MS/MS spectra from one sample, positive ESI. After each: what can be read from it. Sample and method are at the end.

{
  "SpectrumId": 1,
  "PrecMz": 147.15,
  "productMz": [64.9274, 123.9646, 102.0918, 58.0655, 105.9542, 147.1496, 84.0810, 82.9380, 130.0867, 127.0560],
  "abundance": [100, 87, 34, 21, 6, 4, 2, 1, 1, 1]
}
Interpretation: By mass alone: 58.0655 C3H8N+. Retention time: 1166 s.

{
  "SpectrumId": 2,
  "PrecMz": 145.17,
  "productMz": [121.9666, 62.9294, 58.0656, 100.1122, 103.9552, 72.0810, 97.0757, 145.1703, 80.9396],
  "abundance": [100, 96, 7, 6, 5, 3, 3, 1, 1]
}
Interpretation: By mass alone: 100.1122 C6H14N+, 58.0656 C3H8N+. Retention time: 1170 s.

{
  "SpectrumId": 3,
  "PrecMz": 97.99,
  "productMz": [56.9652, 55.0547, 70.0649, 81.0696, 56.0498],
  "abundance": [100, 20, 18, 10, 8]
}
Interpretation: No annotation. Retention time: 1167 s.

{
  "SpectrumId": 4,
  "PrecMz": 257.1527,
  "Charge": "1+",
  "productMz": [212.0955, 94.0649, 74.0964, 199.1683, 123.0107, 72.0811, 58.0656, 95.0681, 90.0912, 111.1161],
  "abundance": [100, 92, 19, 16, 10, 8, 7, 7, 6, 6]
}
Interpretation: By mass alone: 94.0649 C6H8N+, 90.0912 C4H12NO+, 74.0964 C4H12N+, 72.0811 C4H10N+, 58.0656 C3H8N+. Retention time: 1161 s.

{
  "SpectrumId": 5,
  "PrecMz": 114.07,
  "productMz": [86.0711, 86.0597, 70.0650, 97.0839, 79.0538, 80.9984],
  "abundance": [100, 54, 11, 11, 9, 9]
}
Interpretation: Not annotated. Retention time: 1157 s.

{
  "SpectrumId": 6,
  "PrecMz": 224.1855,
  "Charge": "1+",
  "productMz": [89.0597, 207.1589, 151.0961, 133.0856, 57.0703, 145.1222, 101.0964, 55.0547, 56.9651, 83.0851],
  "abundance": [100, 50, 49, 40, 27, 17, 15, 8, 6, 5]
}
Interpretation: Not annotated. Retention time: 1165 s.

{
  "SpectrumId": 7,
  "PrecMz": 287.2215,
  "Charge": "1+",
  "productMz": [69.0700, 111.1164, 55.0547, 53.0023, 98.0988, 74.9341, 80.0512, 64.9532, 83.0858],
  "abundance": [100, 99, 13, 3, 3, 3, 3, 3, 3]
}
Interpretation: By mass alone: 69.0700 C5H9+, 55.0547 C4H7+. Retention time: 1160 s.

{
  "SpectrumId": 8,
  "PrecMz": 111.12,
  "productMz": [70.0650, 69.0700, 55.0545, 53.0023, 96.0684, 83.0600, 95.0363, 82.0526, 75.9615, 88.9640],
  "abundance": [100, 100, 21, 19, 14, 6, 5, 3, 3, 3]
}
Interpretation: Unknown. Retention time: 1156 s.

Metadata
Source: Homo sapiens
Instrument: Q Exactive
Study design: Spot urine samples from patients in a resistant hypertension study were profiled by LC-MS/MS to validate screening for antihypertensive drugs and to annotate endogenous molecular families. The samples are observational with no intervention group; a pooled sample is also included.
Material: urine
Method: pHILIC, Q Exactive, positive mode MS/MS
Smoking: Smoker
Extract: chloroform/methanol/water (1:3:1)
Clinical group: resistant hypertension patients
Data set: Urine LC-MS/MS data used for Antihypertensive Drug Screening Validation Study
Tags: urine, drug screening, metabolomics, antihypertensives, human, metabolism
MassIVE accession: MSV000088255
